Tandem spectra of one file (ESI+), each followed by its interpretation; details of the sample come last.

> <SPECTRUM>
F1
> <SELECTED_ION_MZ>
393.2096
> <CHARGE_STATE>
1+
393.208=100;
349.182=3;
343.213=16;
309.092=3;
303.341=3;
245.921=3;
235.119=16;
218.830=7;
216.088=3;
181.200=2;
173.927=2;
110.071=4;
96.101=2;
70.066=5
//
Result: Fragments with one fitting formula: 110.071 C5H8N3+, 70.066 C4H8N+. Eluted at 73 s.

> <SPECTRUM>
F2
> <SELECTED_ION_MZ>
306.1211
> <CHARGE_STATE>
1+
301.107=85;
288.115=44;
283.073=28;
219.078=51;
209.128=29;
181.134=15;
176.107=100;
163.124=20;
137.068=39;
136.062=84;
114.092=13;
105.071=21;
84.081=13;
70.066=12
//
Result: Fragments with one fitting formula: 163.124 C10H15N2+, 136.062 C5H6N5+, 105.071 C8H9+, 84.081 C5H10N+. Eluted at 74 s.

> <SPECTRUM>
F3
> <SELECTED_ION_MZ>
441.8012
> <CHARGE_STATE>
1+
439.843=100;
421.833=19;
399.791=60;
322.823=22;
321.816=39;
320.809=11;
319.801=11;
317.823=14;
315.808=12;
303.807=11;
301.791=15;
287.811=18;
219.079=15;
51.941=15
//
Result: Likely inorganic or metal-containing ion. Estimated probability 0.80. Eluted at 70 s.

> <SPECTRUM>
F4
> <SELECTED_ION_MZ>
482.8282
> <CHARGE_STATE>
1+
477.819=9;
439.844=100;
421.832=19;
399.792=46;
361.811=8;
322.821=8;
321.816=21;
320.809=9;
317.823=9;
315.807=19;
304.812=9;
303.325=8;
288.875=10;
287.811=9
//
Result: Likely inorganic or metal-containing ion. Estimated probability 0.80. Eluted at 73 s.

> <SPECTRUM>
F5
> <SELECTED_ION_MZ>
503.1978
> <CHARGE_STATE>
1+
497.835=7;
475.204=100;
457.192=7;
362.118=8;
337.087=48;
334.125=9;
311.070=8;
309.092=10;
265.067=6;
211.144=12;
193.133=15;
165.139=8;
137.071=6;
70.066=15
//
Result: Mass differences fit CO to 475.204. Fragments with one fitting formula: 165.139 C10H17N2+, 137.071 C7H9N2O+, 70.066 C4H8N+. Eluted at 74 s.

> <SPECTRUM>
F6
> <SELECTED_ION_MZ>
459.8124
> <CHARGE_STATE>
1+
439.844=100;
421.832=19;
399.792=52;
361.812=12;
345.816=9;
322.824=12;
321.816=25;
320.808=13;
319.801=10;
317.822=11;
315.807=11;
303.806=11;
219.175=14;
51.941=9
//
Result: Likely inorganic or metal-containing ion. Estimated probability 0.80. Eluted at 75 s.

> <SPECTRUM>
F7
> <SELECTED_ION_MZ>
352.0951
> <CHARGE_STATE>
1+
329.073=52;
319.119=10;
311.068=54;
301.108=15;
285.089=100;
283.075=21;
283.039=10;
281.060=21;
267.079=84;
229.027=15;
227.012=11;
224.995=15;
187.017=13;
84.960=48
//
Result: Reads as iron adduct ion (FeC14H22N3O4+). This scan alone may not settle the call. Estimated probability 0.87. Eluted at 73 s.

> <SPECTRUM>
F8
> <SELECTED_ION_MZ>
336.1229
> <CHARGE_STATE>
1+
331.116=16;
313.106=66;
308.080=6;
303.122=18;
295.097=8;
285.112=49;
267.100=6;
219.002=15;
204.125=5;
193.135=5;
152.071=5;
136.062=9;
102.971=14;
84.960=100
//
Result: Reads as calcium adduct ion (CaC14H22N3O4+). Estimated probability 0.66. Eluted at 74 s.

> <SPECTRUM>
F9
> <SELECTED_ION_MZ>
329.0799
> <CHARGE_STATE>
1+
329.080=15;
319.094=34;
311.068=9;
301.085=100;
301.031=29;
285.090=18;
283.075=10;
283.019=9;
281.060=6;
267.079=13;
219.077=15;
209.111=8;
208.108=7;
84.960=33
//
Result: Mass differences fit CO to 301.085, CO2 to 285.090. Eluted at 73 s.

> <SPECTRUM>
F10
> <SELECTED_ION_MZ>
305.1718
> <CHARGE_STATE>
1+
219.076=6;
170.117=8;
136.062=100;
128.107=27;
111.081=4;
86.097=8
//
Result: Ranked ion formulas (unconfirmed): C14H21N6O2+ (77% of fragment height). Fragments with one fitting formula: 136.062 C5H6N5+, 128.107 C7H14NO+, 86.097 C5H12N+. Eluted at 70 s.

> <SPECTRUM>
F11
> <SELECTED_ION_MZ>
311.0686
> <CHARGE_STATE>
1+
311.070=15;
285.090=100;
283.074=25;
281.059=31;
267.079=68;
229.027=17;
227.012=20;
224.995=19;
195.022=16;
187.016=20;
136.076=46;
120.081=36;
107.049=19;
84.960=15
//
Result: Reads as iron adduct ion (FeC12H19N2O4+). Estimated probability 0.69. Eluted at 72 s.

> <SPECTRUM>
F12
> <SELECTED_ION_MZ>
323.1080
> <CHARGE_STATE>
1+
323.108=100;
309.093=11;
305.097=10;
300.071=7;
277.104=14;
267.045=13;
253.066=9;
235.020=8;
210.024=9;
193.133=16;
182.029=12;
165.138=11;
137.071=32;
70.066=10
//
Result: Mass differences fit CH2O2 to 277.104, C4H8 to 267.045. Fragments with one fitting formula: 137.071 C7H9N2O+, 70.066 C4H8N+. Eluted at 73 s.

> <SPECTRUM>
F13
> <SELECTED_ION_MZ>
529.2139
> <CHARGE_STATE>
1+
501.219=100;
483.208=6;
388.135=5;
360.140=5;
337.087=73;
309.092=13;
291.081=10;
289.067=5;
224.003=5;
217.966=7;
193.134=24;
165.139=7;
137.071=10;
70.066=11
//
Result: Fragments with one fitting formula: 165.139 C10H17N2+, 137.071 C7H9N2O+, 70.066 C4H8N+. Eluted at 75 s.

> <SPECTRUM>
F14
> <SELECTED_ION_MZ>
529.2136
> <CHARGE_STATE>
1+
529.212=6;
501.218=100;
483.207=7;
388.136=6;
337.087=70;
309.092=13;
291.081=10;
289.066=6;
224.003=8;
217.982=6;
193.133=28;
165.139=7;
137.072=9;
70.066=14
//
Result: Fragments with one fitting formula: 165.139 C10H17N2+, 137.072 C7H9N2O+, 70.066 C4H8N+. Eluted at 70 s.

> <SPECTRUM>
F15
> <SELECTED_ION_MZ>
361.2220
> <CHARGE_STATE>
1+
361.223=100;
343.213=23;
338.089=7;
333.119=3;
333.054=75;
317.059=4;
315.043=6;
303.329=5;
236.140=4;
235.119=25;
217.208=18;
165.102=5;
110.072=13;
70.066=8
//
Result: Ion formula probably C17H30N4NaO3+. Another ion of the same compound would help confirm this. Eluted at 73 s.

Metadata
Sample origin: Staphylococcus
MS platform: Q Exactive HF
Study design: Butanol-extracted peptides from bacterial culture supernatants of Staphylococcus were analysed by non-targeted LC-MS/MS. The design includes heterologous expression of an antimicrobial peptide gene cluster and knockouts of individual cluster genes, plus cultures in different media.
Preparation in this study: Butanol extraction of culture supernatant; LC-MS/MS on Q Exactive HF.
Sample: medium: BHI
Project: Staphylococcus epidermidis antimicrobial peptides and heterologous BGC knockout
Keywords: Antimicrobial Peptides, Non-targeted Metabolomics
